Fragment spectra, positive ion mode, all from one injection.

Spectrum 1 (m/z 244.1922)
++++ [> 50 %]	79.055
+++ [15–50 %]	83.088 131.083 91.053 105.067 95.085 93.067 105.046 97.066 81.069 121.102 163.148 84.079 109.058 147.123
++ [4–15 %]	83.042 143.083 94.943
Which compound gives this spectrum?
Tentative composition C13H26NO3+. Some main peaks are unassigned, so the spectrum may be mixed. Retention 250 s.

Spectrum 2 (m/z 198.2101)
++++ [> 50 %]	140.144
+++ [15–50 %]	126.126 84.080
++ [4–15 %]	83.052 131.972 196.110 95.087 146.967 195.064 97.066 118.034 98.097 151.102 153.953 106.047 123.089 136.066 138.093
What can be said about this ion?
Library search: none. No confident formula. By mass alone: 140.144 C9H18N+. Retention 134 s.

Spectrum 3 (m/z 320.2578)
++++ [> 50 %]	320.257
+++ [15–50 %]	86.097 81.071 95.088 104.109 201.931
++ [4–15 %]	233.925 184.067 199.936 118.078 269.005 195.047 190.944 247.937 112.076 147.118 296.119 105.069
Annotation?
The ion is C20H34NO2+. Retention 177 s.

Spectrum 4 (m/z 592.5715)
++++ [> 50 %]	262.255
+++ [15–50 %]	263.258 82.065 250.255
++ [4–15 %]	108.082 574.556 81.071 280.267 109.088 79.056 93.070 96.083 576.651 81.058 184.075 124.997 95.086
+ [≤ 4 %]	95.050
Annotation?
Tentatively the lipid Cer 38:2;O2 (C38H73NO3, [M+H]+). Confidence 0.57. Retention 386 s.
Annotated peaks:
- m/z 81.071 C6H9+
- m/z 82.065 C5H8N+
- m/z 93.070 C7H9+
- m/z 95.086 C7H11+
- m/z 108.082 C7H10N+
- m/z 250.255 C17H32N+
- m/z 262.255 C18H32N+
- m/z 574.556 C38H72NO2+ (H2O lost)

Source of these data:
Source: Mus musculus
Acquired on: maXis
Sample: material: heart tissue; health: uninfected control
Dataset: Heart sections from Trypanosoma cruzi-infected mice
